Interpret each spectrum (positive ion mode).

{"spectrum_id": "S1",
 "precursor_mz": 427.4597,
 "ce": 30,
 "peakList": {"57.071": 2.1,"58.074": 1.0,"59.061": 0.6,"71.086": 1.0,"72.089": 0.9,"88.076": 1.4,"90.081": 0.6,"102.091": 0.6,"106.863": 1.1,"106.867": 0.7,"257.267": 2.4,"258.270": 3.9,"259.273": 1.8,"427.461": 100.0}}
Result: By mass alone: 102.091 C5H12NO+, 88.076 C4H10NO+, 71.086 C5H11+, 57.071 C4H9+.

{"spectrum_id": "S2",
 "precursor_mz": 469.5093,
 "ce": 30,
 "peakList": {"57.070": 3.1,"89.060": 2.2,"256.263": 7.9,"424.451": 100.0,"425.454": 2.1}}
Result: Best ion formula, uncertain: C30H65N2O+.

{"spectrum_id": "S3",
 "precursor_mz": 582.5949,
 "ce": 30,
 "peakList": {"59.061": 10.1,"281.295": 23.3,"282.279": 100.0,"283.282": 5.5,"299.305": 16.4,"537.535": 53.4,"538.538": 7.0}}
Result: Best ion formula, uncertain: C36H76N3O2+.

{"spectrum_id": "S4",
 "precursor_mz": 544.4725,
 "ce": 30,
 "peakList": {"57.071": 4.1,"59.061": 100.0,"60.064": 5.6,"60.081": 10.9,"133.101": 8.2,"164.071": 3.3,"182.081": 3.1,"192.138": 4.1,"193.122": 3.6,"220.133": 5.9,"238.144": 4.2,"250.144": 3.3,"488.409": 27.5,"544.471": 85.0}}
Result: By mass alone: 133.101 C10H13+, 60.081 C3H10N+, 59.061 C2H7N2+.

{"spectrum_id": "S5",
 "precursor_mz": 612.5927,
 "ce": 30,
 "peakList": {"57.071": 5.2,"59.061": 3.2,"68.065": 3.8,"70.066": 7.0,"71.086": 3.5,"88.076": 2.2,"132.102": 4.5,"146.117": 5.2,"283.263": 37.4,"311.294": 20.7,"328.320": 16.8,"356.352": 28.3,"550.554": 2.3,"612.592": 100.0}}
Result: Peaks explained: 146.117 C7H16NO2+, 132.102 C6H14NO2+, 70.066 C4H8N+, 57.071 C4H9+. Best ion formula, uncertain: C38H78NO4+.

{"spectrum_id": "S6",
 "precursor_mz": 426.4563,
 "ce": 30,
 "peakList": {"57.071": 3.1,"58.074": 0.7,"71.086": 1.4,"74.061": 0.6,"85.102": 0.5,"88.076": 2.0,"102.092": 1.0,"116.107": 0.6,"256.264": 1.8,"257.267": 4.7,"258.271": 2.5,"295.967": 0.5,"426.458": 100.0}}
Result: By mass alone: 102.092 C5H12NO+, 88.076 C4H10NO+, 85.102 C6H13+, 74.061 C3H8NO+, 71.086 C5H11+.

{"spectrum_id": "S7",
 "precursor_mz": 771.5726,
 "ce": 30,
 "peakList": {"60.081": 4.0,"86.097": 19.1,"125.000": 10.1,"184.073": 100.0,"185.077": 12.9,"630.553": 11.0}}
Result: Ion formula C43H81NO8P+; adduct and structure open. The selected precursor is its M+1 isotope peak. Confidence 0.96.

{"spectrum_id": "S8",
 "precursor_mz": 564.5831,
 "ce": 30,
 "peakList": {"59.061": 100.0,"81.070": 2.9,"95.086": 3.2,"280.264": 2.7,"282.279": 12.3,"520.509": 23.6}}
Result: By mass alone: 59.061 C2H7N2+. Ranked ion formulas (unconfirmed): C36H74N3O+ (score 0.21, explains 75%).

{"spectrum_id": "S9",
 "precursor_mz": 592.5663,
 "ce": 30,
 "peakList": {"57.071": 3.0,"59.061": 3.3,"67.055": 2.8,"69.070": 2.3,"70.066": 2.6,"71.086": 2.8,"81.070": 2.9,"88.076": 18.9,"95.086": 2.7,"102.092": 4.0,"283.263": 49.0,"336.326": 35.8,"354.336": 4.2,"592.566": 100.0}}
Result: By mass alone: 102.092 C5H12NO+, 88.076 C4H10NO+, 81.070 C6H9+, 59.061 C2H7N2+, 57.071 C4H9+.

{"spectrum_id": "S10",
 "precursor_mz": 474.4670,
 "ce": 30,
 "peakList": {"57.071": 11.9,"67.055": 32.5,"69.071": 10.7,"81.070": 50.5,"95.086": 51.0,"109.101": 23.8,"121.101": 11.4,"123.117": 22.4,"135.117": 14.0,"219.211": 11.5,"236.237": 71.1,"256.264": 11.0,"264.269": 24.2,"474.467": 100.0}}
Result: Ion formula C32H60NO+; adduct and structure open. Confidence 0.99.

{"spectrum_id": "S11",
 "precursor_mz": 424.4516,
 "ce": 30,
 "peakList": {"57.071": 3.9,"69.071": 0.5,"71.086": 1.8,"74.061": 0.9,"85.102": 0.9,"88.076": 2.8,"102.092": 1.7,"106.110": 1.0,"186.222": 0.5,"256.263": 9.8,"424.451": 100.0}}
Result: Main product ions: 102.092 C5H12NO+, 88.076 C4H10NO+, 71.086 C5H11+, 57.071 C4H9+. Ion formula C28H58NO+; adduct and structure open. Confidence 1.00.

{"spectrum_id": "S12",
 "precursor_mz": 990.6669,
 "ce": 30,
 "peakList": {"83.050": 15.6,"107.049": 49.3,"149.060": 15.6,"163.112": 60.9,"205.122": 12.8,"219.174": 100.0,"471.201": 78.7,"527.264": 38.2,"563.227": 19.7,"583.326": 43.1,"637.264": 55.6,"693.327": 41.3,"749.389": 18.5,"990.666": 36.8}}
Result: By mass alone: 107.049 C7H7O+, 83.050 C5H7O+.

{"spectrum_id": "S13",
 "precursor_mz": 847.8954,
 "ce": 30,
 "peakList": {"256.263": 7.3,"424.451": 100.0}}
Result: Ion formula C56H115N2O2+; adduct and structure open. This ion alone may not settle the call.

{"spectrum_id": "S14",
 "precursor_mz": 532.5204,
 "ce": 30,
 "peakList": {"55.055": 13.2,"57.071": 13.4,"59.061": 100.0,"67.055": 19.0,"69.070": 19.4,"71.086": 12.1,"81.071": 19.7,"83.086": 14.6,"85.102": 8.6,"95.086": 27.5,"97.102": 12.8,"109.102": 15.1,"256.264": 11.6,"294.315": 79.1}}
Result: By mass alone: 95.086 C7H11+, 81.071 C6H9+, 69.070 C5H9+, 67.055 C5H7+, 59.061 C2H7N2+.

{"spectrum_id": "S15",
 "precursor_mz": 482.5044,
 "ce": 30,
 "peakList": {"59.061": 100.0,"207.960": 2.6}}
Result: By mass alone: 59.061 C2H7N2+. Ranked ion formulas (unconfirmed): C30H64N3O+ (score 0.18, explains 49%).
